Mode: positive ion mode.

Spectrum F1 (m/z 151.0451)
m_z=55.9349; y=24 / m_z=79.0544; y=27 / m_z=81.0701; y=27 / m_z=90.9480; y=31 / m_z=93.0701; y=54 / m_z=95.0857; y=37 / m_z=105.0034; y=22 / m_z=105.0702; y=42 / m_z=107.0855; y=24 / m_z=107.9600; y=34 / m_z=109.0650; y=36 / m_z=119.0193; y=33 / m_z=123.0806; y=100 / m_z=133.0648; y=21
Mass differences fit CH4O to 119.0193, C2H6O to 105.0034. Fragments with one fitting formula: 105.0702 C8H9+, 79.0544 C6H7+. Formula: undetermined. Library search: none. Retention 818 s.

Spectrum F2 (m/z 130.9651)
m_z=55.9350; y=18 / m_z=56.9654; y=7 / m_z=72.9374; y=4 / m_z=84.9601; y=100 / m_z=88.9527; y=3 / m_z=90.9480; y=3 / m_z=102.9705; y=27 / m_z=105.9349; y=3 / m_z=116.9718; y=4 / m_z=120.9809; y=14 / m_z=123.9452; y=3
Likely inorganic or metal-containing ion. Confidence 0.80. Retention 818 s.

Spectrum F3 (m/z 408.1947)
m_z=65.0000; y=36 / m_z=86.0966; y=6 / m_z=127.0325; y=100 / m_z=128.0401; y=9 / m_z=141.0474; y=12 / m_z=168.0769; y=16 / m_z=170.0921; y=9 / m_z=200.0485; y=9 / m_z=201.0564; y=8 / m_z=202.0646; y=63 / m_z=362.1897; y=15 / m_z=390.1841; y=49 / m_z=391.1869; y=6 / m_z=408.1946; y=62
Mass differences fit H2O to 390.1841, CH2O2 to 362.1897. Candidate ion formulas, none certain: C20H30N3O4S+, score 0.81. If right, neutral C20H29N3O4S, [M+H]+. Under C20H30N3O4S+: main product ions: 390.1841 C20H28N3O3S+, 362.1897 C19H28N3O2S+, 200.0485 C7H10N3O2S+, 170.0921 C7H12N3O2+, 168.0769 C7H10N3O2+, 141.0474 C6H9N2S+, 127.0325 C5H7N2S+, 86.0966 C5H12N+. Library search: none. Retention 817 s.

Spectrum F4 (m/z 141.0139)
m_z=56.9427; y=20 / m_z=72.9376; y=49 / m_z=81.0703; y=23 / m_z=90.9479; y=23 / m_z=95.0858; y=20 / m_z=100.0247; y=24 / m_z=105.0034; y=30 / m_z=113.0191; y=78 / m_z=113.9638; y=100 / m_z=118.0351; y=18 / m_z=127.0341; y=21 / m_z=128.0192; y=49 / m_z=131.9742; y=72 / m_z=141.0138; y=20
Likely inorganic or metal-containing ion. Confidence 0.80. Retention 825 s.

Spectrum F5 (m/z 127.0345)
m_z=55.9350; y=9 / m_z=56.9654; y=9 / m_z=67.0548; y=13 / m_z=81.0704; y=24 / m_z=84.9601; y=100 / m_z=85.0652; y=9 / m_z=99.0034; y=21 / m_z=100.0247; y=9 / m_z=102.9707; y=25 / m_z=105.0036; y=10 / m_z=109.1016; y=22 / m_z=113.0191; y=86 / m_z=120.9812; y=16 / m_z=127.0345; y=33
Mass differences fit C2H4 to 99.0034. Fragments with one fitting formula: 67.0548 C5H7+. Formula: undetermined. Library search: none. Retention 825 s.

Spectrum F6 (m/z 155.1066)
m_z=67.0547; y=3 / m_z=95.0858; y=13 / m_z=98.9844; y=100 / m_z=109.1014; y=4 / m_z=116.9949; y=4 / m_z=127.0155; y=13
C9H15O2+; most likely C9H14O2 as [M+H]+. No structure assigned. Much of the strong signal is not assigned to this ion. Retention 803 s.

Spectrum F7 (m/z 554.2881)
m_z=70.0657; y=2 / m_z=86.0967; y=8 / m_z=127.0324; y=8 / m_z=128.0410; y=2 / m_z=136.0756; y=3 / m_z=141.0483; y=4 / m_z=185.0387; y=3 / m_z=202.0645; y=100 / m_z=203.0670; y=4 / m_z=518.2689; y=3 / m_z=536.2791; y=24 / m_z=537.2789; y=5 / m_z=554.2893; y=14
Mass differences fit H2O to 536.2791. Fragments with one fitting formula: 86.0967 C5H12N+. Candidate ion formulas, none certain: C27H44N3O7S+, score 0.18. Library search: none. Retention 801 s.

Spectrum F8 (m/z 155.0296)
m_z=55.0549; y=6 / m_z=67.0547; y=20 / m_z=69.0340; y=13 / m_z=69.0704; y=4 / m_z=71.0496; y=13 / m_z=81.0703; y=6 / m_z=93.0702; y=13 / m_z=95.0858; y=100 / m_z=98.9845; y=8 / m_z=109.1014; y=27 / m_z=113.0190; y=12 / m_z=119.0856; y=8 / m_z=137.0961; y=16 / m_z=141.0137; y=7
Mass differences fit C2H2O to 113.0190. Fragments with one fitting formula: 69.0340 C4H5O+, 67.0547 C5H7+, 55.0549 C4H7+. Formula: undetermined. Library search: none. Retention 815 s.

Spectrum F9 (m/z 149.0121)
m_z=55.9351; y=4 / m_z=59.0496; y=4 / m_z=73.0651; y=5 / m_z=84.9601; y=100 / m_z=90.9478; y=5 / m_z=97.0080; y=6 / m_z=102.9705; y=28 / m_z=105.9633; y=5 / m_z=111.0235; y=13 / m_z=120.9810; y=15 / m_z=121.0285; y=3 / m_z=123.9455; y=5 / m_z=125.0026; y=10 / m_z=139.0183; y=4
Likely calcium adduct ion: CaC3H9O4+. Confidence 0.72. Retention 819 s.

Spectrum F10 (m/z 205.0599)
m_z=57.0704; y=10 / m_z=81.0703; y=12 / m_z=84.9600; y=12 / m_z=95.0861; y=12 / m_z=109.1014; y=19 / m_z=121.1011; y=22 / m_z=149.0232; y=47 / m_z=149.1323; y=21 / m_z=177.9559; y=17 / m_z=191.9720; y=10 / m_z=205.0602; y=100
Ion formula C6H15NaO4P+; adduct and structure open. Another ion of the same compound would help confirm this. Much of the strong signal is not assigned to this ion. Retention 806 s.

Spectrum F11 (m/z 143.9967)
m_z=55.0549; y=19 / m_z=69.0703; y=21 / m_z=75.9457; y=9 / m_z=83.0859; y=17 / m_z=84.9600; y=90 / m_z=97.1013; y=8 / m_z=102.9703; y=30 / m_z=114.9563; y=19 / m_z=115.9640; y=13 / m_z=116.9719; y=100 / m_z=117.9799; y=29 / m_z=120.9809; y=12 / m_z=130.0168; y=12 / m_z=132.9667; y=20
Likely inorganic or metal-containing ion. Confidence 0.80. Retention 821 s.

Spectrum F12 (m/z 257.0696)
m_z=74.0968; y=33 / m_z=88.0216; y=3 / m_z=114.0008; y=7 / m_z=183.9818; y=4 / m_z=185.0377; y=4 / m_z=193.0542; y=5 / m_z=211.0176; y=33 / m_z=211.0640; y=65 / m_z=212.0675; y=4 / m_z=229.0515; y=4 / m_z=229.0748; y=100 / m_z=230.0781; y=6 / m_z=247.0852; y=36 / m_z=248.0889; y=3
Mass differences fit CO to 229.0748, CH2O2 to 211.0640. Formula: undetermined. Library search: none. Retention 804 s.

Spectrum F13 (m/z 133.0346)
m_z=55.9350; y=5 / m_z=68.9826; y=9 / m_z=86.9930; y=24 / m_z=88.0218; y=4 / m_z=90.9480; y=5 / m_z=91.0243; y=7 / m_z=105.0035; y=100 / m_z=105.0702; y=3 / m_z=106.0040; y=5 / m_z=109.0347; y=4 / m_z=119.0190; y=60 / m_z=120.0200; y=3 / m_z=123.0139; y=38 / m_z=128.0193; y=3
Likely magnesium adduct ion: MgC3H9O4+. Confidence 0.97. Retention 820 s.

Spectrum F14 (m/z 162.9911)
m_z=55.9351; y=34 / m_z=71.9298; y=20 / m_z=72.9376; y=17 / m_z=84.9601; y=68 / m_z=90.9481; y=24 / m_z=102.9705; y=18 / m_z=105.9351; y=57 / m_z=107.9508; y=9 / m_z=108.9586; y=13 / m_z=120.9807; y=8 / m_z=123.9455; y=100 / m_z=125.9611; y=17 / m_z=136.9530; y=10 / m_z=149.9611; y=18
Likely inorganic or metal-containing ion. Confidence 0.80. Retention 805 s.

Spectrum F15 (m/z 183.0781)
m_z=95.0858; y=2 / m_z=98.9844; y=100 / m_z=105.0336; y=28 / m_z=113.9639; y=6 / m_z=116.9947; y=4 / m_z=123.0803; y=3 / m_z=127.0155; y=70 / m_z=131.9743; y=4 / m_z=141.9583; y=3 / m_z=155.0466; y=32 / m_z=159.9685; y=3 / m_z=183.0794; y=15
Triethyl phosphate, CCOP(=O)(OCC)OCC; C6H15O4P, [M+H]+. No standard was run. Class: Organic phosphoric acids and derivatives. A better scan would help confirm this. Confidence 0.91. Retention 821 s.
Structure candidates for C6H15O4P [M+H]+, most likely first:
- Triethyl phosphate, CCOP(=O)(OCC)OCC 91%
- other 9%
Annotated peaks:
- 98.9844: H4O4P+ (loss of C6H12)
- 127.0155: C2H8O4P+ (loss of C4H8)
- 155.0466: C4H12O4P+ (loss of C2H4)
- 183.0794: C6H16O4P+ precursor

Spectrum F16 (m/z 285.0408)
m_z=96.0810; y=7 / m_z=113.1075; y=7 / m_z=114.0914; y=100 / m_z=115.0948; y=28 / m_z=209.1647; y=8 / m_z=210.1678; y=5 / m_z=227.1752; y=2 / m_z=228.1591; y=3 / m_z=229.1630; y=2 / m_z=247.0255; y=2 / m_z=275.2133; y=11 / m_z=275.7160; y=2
Formula: undetermined. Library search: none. Retention 803 s.

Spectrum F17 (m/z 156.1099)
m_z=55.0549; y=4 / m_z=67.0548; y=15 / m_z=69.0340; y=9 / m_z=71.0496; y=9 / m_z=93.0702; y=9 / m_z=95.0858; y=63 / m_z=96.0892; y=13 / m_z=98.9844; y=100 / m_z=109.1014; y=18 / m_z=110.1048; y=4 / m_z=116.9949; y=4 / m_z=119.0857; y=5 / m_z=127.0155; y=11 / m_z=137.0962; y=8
Ion formula C9H15O2+; adduct and structure open. What was isolated is the M+1 isotope of that ion. Retention 804 s.

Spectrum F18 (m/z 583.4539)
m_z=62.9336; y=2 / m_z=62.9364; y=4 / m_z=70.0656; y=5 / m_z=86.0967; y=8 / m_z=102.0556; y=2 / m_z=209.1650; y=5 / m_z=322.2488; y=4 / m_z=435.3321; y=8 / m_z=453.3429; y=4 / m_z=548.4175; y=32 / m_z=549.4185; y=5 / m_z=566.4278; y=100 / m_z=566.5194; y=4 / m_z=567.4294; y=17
Best ion formula, uncertain: C30H59N6O5+. Confidence 0.53. Retention 800 s.
Structure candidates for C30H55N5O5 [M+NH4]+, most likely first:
- CC(C)CC1NC(=O)C(CC(C)C)NC(=O)C(CC(C)C)NC(=O)C(CC(C)C)NC(=O)C(CC(C)C)NC1=O 27%
- other 73%
Annotated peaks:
- 70.0656: C4H8N+
- 86.0967: C5H12N+
- 209.1650: C12H21N2O+
- 435.3321: C24H43N4O3+ (loss of C6H16N2O2)
- 453.3429: C24H45N4O4+ (loss of C6H14N2O)
- 548.4175: C30H54N5O4+ (loss of H2O + NH3)
- 566.4278: C30H56N5O5+ (loss of NH3)

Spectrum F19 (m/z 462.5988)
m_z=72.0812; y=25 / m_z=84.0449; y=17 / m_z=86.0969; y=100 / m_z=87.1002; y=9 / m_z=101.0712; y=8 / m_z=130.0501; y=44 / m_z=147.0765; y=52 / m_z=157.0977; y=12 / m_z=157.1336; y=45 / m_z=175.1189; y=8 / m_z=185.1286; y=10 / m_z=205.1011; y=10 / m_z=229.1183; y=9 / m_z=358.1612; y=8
Fragments with one fitting formula: 157.1336 C8H17N2O+, 157.0977 C7H13N2O2+, 147.0765 C5H11N2O3+, 130.0501 C5H8NO3+, 101.0712 C4H9N2O+, 86.0969 C5H12N+, 84.0449 C4H6NO+, 72.0812 C4H10N+. Possible markers: 86.0969 (leucine or isoleucine immonium), 84.0449 (glutamate or glutamine fragment). Formula: undetermined. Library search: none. Retention 799 s.

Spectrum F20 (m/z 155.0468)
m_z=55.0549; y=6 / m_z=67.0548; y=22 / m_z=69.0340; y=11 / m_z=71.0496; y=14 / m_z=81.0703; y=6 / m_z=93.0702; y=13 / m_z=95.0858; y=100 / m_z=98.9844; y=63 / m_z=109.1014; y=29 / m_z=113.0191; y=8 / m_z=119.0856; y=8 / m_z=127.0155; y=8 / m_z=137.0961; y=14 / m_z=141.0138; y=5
Ion formula C4H12O4P+; adduct and structure open. A better scan would help confirm this. Much of the strong signal is not assigned to this ion. Retention 807 s.

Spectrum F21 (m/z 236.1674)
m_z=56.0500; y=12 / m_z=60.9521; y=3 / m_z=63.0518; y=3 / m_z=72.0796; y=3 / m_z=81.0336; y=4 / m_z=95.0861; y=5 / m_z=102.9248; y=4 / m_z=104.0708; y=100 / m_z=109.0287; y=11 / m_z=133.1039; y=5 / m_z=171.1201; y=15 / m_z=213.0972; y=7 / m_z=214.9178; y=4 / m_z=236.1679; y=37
Candidate ion formulas, none certain: C11H26NO2S+, score 0.55. If right, neutral C11H25NO2S, [M+H]+. Under C11H26NO2S+: peaks explained: 171.1201 C10H19S+, 133.1039 C7H17S+, 104.0708 C4H10NO2+, 95.0861 C7H11+, 56.0500 C3H6N+. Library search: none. Retention 818 s.

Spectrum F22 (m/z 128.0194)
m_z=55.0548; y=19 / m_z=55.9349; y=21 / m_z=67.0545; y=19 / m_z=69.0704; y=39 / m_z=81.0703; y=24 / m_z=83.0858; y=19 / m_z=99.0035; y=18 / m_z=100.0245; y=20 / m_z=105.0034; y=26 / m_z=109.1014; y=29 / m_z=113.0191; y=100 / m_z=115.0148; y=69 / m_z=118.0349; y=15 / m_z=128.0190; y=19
Mass differences fit CO to 100.0245. Formula: undetermined. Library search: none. Retention 824 s.

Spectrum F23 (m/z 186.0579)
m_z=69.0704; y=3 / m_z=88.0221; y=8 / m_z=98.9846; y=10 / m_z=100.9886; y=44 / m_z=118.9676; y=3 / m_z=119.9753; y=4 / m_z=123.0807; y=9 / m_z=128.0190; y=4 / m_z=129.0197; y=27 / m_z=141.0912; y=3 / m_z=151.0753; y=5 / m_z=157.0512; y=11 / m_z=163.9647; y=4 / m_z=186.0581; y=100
Fragments with one fitting formula: 123.0807 C8H11O+, 69.0704 C5H9+. Formula: undetermined. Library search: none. Retention 805 s.

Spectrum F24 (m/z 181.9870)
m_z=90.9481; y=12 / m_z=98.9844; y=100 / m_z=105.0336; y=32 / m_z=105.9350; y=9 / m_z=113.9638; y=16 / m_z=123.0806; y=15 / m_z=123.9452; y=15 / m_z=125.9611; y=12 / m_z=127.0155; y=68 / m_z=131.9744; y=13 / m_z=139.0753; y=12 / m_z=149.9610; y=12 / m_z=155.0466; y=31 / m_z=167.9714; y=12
Likely inorganic or metal-containing ion. Confidence 0.80. Retention 821 s.

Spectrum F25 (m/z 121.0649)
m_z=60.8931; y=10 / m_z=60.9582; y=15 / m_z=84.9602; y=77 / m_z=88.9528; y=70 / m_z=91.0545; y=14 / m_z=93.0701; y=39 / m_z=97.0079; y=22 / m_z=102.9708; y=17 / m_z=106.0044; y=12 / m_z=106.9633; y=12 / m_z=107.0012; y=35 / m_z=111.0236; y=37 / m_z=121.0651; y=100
Best ion formula, uncertain: C8H9O+. This spectrum alone may not be enough to confirm it. Much of the strong signal is not assigned to this ion. Retention 799 s.

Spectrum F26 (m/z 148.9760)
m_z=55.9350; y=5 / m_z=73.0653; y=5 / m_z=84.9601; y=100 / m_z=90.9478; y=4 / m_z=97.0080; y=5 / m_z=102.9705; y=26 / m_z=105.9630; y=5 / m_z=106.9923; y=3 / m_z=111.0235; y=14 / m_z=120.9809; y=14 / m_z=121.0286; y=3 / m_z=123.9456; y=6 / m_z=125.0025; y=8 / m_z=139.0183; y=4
Mass differences fit CO to 120.9809, CH2O2 to 102.9705, CH2O2 + H2O to 84.9601. Formula: undetermined. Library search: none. Retention 813 s.

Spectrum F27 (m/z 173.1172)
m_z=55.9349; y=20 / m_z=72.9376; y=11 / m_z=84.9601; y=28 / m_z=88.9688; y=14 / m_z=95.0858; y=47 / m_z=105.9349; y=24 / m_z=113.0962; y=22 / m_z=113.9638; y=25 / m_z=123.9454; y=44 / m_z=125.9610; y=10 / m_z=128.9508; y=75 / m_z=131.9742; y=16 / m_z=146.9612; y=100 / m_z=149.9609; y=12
C9H17O3+; most likely C9H16O3 as [M+H]+. No structure assigned. Much of the strong signal is not assigned to this ion. Retention 811 s.

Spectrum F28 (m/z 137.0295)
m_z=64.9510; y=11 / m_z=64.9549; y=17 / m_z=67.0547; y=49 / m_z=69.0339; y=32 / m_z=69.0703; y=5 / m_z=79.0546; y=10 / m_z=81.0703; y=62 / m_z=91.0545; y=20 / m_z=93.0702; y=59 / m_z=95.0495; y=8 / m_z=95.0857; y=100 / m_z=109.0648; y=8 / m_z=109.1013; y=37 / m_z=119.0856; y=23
Fragments with one fitting formula: 91.0545 C7H7+. Possible markers: 91.0545 (benzyl or tropylium). Formula: undetermined. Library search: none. Retention 819 s.

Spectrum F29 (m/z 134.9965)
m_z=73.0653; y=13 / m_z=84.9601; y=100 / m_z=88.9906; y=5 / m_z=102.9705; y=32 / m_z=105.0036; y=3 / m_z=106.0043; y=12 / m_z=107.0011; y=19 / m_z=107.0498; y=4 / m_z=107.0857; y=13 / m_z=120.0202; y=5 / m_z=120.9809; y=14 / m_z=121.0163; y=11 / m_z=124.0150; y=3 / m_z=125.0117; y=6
Likely metal adduct ion. Confidence 0.83. Retention 807 s.

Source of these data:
Sample origin: Pavona decussata
MS platform: ThermoTM Q-ExactiveTM mass spectrometer
Preparation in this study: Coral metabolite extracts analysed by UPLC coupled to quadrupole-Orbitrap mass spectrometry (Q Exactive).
Sample metadata: material: coral
Title: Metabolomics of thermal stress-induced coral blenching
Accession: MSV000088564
